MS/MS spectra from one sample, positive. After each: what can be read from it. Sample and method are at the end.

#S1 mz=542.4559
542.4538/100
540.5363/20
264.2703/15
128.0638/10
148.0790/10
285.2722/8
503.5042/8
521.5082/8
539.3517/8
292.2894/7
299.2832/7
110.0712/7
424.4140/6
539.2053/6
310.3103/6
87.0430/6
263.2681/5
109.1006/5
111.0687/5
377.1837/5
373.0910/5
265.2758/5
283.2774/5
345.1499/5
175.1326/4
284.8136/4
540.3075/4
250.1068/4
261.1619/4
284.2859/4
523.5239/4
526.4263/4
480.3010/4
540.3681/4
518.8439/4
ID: Fragments with one fitting formula: 110.0712 C5H8N3+, 109.1006 C8H13+. Commonly read as 110.0712 (histidine immonium), though other structures fit. Elutes at 9.8 min.

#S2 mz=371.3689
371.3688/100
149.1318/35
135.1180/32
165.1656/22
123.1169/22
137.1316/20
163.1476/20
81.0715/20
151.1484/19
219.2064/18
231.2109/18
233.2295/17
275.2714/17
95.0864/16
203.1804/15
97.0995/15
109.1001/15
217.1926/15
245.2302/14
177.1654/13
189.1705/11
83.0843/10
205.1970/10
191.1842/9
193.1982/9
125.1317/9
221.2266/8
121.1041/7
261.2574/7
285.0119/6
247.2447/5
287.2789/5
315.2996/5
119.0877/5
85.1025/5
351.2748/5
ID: The ion is C27H47+. A better scan would help confirm this. Elutes at 9.9 min.

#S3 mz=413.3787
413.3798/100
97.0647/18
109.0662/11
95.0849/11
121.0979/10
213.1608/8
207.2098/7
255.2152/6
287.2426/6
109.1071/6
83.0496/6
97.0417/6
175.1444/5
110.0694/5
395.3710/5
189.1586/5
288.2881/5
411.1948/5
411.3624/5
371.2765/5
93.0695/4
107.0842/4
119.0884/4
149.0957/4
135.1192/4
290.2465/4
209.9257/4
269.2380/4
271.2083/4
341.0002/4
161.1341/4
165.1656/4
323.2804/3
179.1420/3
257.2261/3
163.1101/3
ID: The ion is C29H49O+. Elutes at 9.9 min.

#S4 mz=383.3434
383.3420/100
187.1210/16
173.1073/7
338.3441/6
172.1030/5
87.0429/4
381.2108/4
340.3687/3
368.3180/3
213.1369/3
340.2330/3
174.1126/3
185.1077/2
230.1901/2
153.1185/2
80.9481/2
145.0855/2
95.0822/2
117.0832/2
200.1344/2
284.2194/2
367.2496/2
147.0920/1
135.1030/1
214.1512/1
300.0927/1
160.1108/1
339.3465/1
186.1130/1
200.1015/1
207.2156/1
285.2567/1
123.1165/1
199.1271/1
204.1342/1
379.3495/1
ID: Ion formula probably C26H43N2+. A better scan would help confirm this. Elutes at 9.8 min.

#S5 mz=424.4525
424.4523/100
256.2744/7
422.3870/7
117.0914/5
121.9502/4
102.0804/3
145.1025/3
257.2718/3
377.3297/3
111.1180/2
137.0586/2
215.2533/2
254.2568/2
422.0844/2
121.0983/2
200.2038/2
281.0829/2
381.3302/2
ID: Ion formula probably C28H58NO+. A better scan would help confirm this. Elutes at 9.9 min.

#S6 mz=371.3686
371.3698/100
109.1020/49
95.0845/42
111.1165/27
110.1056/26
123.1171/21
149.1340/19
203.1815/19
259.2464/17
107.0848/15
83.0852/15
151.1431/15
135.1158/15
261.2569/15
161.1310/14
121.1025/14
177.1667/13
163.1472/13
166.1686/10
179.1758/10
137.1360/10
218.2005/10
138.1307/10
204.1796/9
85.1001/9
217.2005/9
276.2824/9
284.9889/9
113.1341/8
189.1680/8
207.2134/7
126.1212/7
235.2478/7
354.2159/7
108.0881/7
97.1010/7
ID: The ion is C27H47+. Elutes at 9.9 min.

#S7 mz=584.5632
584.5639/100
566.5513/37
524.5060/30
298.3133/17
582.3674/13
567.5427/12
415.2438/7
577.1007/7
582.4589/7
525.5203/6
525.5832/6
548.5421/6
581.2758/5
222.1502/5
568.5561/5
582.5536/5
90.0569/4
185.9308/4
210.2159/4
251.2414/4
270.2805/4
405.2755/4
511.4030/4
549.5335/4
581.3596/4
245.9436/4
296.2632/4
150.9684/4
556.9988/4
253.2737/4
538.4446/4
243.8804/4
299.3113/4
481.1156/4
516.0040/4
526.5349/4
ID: The ion is C36H74NO4+. Elutes at 9.8 min.

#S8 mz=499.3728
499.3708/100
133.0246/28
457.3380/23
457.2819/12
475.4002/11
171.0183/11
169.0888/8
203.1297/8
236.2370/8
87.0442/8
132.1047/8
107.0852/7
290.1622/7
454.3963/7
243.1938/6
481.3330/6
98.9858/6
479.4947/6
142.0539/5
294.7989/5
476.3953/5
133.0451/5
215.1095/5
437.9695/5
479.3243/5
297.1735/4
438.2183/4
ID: Fragments with one fitting formula: 107.0852 C8H11+, 87.0442 C4H7O2+. Elutes at 9.9 min.

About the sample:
Source: Homo sapiens
Acquired on: maXis
Study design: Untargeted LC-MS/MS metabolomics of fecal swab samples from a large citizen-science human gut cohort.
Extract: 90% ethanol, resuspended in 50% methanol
Material: feces
Clinical group: unhealthy (not otherwise specified)
Title: AmericanGut3K dataset
Repository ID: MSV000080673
